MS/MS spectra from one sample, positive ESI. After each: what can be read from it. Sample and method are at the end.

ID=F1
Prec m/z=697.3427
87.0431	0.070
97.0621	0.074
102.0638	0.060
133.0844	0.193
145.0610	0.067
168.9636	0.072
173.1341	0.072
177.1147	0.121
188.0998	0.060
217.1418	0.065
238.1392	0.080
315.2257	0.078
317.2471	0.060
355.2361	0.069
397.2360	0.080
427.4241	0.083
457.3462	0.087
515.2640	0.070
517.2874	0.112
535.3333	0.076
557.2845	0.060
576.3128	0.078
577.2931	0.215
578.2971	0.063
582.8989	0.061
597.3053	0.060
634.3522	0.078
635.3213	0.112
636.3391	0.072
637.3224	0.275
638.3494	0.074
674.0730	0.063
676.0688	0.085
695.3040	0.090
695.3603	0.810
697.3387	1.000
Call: Best ion formula, uncertain: C33H54NaO14+. A better scan would help confirm this. It comes off at 6.0 min.

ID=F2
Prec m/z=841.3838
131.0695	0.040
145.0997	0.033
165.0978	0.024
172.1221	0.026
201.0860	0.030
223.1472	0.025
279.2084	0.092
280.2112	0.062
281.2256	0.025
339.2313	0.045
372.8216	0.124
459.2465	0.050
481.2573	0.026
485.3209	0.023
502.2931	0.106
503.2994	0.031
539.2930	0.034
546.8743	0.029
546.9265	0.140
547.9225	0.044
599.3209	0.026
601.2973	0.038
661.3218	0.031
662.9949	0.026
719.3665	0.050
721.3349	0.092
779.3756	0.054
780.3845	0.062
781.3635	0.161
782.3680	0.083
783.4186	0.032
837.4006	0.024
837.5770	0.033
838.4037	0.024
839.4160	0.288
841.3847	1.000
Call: Neutral losses: C2H4O2 to 781.3635, C6H12O6 to 661.3218. By mass alone: 145.0997 C11H13+. It comes off at 6.0 min.

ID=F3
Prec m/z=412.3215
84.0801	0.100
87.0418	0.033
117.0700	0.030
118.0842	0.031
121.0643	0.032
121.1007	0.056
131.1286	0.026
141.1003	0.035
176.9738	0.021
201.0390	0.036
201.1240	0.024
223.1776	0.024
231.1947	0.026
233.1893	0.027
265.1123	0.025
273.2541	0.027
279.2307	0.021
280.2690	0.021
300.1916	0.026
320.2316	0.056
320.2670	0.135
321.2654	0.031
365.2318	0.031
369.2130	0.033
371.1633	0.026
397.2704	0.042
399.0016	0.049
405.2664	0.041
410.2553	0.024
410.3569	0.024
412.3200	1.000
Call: Best ion formula, uncertain: C27H42NO2+. It comes off at 6.0 min.

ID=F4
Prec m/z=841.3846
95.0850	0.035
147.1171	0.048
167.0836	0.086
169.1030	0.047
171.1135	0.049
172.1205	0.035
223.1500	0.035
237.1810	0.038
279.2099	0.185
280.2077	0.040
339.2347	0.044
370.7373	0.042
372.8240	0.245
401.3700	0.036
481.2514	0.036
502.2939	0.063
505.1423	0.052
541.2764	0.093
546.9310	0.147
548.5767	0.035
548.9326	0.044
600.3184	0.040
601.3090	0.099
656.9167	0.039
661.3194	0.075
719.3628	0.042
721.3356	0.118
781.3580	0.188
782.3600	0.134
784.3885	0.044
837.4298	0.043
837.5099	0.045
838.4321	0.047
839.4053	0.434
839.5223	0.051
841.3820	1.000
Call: Best ion formula, uncertain: C39H62NaO18+. Another ion of the same compound would help confirm this. It comes off at 6.1 min.

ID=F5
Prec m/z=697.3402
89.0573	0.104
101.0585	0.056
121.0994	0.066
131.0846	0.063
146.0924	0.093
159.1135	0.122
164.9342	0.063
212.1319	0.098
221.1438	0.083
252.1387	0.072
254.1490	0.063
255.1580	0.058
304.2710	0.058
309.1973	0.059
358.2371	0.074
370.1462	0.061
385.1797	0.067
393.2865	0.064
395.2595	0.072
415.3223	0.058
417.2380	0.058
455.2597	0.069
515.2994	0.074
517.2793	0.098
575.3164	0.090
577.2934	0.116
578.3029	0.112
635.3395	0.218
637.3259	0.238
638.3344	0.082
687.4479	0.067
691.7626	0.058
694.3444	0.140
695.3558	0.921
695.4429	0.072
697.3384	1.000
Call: Best ion formula, uncertain: C33H54NaO14+. A better scan would help confirm this. It comes off at 6.1 min.

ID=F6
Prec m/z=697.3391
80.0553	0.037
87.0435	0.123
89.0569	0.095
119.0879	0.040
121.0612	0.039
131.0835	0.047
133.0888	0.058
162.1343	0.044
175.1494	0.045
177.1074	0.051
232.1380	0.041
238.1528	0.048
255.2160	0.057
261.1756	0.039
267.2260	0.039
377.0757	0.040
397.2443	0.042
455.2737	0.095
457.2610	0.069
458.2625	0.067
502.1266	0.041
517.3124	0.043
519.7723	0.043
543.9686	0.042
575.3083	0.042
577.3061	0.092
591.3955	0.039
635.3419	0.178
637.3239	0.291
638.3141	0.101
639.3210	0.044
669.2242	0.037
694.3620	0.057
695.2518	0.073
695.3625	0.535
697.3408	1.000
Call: Best ion formula, uncertain: C33H54NaO14+. A better scan would help confirm this. It comes off at 6.1 min.

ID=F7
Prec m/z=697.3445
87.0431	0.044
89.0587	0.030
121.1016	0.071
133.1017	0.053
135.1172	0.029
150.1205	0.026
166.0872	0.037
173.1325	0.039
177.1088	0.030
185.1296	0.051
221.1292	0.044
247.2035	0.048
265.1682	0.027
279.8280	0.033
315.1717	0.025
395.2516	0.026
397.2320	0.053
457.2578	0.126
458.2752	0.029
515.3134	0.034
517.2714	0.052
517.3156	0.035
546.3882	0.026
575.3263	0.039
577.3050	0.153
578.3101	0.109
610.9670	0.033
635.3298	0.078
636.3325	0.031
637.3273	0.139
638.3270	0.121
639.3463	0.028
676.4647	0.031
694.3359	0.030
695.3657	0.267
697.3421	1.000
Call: By mass alone: 173.1325 C13H17+, 89.0587 C4H9O2+, 87.0431 C4H7O2+. It comes off at 6.1 min.

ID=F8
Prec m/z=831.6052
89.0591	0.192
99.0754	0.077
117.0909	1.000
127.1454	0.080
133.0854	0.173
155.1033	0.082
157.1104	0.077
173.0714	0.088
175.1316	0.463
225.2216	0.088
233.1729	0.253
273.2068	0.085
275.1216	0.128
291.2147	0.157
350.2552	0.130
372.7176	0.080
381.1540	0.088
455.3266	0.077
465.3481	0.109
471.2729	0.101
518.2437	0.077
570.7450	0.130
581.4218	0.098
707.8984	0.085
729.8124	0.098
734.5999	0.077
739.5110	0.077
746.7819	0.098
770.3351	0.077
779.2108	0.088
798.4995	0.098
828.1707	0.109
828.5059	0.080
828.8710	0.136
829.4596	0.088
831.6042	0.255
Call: Likely CC(O)COC(C)COC(C)COC(C)COC(C)COC(C)COC(C)COC(C)COC(C)COC(C)COC(C)COC(C)COC(C)COC(C)CO (C42H86O15, [M+H]+). A better scan would help confirm this. It comes off at 6.1 min.
Peak formulas, by exact mass: 89.0591 = C4H9O2+ from *COC(C)CO; 117.0909 = C6H13O2+; 133.0854 = C6H13O3+; 175.1316 = C9H19O3+; 233.1729 = C12H25O4+; 291.2147 = C15H31O5+; 381.1540 = C19H25O8+; 455.3266 = C33H43O+; 581.4218 = C30H61O10+; 831.6042 = C42H87O15+ (precursor)
Possible structures for C42H86O15 [M+H]+ (probability): CC(O)COC(C)COC(C)COC(C)COC(C)COC(C)COC(C)COC(C)COC(C)COC(C)COC(C)COC(C)COC(C)COC(C)CO (0.71); something else (0.29)

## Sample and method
Organism: Homo sapiens
Acquired on: maXis impact HD
Study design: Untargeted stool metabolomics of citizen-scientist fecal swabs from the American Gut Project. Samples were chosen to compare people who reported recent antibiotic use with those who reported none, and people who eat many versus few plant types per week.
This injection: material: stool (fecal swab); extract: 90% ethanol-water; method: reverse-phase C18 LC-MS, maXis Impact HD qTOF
Project: American Gut Phase 1 - Metabolomics
Keywords: human, stool, fecal, metabolome
